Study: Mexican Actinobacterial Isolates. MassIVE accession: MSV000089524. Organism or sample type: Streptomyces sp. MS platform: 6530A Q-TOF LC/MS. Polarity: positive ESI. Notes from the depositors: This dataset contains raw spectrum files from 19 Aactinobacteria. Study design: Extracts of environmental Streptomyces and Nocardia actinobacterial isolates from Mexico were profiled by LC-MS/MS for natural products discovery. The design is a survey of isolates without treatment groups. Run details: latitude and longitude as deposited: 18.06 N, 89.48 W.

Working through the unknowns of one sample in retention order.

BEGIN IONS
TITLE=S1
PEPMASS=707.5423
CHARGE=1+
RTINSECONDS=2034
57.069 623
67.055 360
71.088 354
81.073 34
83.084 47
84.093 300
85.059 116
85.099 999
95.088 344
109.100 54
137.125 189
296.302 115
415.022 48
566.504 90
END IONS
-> Small ions: 67.055 C5H7+, 57.069 C4H9+. No confident formula. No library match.

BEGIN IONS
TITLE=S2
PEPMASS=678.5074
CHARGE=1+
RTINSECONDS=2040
55.054 397 C4H7+
57.070 539 C4H9+
67.053 466 C5H7+
83.082 148
95.085 999 C7H11+
97.101 535 C7H13+
115.080 300
162.149 133 C8H20NO2+
163.081 88
165.159 676
268.264 321 C17H34NO+
282.272 61
298.255 55 C21H32N+
END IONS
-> Best ion formula, uncertain: C36H73NO8P+. Class: Glycerophospholipids. Estimated probability 0.69.

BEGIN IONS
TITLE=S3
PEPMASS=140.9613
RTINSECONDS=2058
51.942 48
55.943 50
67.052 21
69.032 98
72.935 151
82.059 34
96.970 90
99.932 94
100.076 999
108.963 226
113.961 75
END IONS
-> Likely inorganic or metal-containing ion. Estimated probability 0.80.

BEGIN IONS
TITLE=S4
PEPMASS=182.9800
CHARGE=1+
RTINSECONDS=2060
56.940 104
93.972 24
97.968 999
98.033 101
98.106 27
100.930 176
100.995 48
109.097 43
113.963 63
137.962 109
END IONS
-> Likely inorganic or metal-containing ion. Estimated probability 0.80.

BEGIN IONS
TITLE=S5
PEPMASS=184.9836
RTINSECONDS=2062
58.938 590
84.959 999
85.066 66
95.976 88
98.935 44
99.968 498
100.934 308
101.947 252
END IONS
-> Likely inorganic or metal-containing ion. This scan alone may not settle the call. Estimated probability 0.52.

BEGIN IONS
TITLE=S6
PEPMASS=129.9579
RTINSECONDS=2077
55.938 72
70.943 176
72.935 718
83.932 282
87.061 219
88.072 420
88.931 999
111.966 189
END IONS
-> Likely inorganic or metal-containing ion. Estimated probability 0.80.

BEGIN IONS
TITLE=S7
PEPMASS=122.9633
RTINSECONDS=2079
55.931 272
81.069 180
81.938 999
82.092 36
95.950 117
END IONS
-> Likely inorganic or metal-containing ion. Estimated probability 0.80.

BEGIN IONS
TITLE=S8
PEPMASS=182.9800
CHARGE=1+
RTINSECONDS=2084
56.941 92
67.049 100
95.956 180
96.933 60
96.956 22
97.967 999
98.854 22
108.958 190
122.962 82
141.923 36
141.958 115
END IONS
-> Likely inorganic or metal-containing ion. Estimated probability 0.80.

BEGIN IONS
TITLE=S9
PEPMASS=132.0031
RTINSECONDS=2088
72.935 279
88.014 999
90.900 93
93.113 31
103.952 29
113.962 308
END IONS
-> Likely inorganic or metal-containing ion. This scan alone may not settle the call. Estimated probability 0.74.

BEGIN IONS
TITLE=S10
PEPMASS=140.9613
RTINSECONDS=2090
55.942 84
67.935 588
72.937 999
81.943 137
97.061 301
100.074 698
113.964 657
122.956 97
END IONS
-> Likely inorganic or metal-containing ion. Estimated probability 0.80.

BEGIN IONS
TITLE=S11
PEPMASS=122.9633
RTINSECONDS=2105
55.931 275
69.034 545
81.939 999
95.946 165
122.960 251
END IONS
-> Likely inorganic or metal-containing ion. This scan alone may not settle the call. Estimated probability 0.78.

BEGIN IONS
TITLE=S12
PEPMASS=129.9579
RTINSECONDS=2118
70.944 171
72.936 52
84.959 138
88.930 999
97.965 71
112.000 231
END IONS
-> Likely inorganic or metal-containing ion. This scan alone may not settle the call. Estimated probability 0.76.

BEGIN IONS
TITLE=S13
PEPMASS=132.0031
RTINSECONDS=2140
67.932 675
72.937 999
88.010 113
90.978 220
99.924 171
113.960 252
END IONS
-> Likely inorganic or metal-containing ion. Estimated probability 0.80.

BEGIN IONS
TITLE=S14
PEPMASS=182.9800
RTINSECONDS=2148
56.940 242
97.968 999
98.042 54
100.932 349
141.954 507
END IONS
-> Likely inorganic or metal-containing ion. This scan alone may not settle the call. Estimated probability 0.76.

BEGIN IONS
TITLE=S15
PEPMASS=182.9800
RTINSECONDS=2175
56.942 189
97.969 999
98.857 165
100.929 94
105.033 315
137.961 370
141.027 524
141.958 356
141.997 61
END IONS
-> Likely inorganic or metal-containing ion. This scan alone may not settle the call. Estimated probability 0.75.

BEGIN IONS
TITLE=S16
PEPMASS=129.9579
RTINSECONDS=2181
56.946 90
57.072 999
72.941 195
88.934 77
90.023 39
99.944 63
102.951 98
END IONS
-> Likely inorganic or metal-containing ion. This scan alone may not settle the call. Estimated probability 0.70.
